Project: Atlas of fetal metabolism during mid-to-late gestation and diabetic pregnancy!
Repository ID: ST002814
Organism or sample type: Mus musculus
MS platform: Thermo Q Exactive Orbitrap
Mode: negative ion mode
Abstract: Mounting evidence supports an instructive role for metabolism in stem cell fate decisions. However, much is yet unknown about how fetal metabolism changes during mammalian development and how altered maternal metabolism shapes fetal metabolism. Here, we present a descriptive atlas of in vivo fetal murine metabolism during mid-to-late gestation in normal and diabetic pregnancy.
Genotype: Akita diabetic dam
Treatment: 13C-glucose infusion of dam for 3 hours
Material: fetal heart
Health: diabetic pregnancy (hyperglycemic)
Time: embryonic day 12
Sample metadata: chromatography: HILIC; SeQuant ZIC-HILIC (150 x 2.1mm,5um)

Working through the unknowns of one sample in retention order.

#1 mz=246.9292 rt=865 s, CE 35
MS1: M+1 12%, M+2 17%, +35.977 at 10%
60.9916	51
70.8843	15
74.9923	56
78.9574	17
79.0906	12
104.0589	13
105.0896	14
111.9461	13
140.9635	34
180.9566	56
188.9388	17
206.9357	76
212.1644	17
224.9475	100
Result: Likely inorganic or metal-containing ion. Estimated probability 0.80.

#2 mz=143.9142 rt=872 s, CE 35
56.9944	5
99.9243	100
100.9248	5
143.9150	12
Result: Likely inorganic or metal-containing ion. Estimated probability 0.80.

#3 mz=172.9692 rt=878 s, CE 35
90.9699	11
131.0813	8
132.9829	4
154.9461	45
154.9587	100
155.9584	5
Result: Likely inorganic or metal-containing ion. Estimated probability 0.80. The spectrum may be mixed.

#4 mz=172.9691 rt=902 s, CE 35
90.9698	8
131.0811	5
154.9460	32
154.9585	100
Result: Likely inorganic or metal-containing ion. Estimated probability 0.80.

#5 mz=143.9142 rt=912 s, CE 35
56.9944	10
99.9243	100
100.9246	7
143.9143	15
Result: Likely inorganic or metal-containing ion. Estimated probability 0.80.

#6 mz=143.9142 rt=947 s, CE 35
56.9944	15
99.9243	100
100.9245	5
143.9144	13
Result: Likely inorganic or metal-containing ion. Estimated probability 0.80.

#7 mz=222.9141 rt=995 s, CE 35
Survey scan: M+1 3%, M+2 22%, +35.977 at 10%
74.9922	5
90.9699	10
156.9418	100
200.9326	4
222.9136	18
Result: Likely inorganic or metal-containing ion. Estimated probability 0.80.

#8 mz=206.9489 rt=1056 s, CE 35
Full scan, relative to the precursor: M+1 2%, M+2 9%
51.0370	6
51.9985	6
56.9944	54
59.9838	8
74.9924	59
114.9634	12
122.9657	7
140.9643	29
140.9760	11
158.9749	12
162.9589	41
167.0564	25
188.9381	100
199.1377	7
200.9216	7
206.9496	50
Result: Neutral losses: H2O to 188.9381, CO2 to 162.9589. No formula scored well. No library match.

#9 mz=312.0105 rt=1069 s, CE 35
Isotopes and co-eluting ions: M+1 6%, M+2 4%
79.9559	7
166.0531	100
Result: Formula candidates: C11H10N3O4S2-, score 0.15. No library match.

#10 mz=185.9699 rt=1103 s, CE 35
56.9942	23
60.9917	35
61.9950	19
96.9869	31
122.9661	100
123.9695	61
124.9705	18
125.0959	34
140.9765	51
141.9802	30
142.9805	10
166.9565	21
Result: Likely inorganic or metal-containing ion. Estimated probability 0.80. The spectrum may be mixed.

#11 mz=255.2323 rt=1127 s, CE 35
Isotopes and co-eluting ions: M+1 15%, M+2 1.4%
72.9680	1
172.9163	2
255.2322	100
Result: Best ion formula, uncertain: C16H31O2-. A better scan would help confirm this.

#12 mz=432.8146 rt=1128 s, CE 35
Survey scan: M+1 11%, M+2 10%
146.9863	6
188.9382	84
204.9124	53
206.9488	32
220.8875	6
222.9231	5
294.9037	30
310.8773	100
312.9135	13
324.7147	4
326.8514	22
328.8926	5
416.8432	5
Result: Likely inorganic or metal-containing ion. Estimated probability 0.80.

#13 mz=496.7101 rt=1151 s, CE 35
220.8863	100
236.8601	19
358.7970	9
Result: Likely inorganic or metal-containing ion. Estimated probability 0.80.

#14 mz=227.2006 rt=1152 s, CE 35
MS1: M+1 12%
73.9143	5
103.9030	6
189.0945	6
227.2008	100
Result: Best ion formula, uncertain: C14H27O2-.

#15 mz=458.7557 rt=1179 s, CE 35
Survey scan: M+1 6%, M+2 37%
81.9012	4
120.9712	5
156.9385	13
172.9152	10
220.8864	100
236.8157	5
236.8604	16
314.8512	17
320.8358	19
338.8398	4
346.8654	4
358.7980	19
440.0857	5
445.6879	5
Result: Likely inorganic or metal-containing ion. Estimated probability 0.80.

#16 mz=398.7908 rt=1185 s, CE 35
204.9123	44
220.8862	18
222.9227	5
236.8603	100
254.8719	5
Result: Likely inorganic or metal-containing ion. Estimated probability 0.80.

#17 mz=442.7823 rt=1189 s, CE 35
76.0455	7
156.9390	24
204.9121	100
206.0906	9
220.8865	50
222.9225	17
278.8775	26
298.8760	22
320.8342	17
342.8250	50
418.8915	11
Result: Likely inorganic or metal-containing ion. Estimated probability 0.80.

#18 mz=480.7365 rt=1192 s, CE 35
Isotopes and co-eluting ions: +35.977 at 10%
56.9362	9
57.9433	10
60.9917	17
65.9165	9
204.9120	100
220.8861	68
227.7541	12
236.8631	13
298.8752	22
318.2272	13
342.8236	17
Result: Likely inorganic or metal-containing ion. Estimated probability 0.80.

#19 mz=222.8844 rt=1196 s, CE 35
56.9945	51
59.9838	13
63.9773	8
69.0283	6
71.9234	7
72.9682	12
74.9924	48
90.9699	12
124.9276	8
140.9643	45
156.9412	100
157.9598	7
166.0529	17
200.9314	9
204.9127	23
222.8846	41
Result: Likely inorganic or metal-containing ion. Estimated probability 0.80. The spectrum may be mixed.

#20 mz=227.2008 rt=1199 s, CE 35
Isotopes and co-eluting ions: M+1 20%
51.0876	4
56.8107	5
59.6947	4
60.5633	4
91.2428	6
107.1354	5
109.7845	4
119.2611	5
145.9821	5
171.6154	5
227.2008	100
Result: Best ion formula, uncertain: C14H27O2-. A better scan would help confirm this.

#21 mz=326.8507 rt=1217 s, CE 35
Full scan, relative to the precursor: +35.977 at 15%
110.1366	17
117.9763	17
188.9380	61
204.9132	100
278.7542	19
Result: Likely inorganic or metal-containing ion. Estimated probability 0.65.

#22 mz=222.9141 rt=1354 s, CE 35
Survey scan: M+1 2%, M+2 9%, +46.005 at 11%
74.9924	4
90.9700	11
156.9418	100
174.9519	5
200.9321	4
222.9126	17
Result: Likely inorganic or metal-containing ion. Estimated probability 0.80.

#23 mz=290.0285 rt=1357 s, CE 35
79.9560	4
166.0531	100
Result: Formula candidates: C13H13BrN3-, score 0.09. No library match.

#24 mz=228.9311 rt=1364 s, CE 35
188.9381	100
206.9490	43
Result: Likely inorganic or metal-containing ion. Estimated probability 0.80.

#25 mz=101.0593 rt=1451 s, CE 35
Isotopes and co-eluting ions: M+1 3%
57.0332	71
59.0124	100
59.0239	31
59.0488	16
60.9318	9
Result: Neutral losses: C2H2O to 59.0488, C3H6 to 59.0124. No formula scored well. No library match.
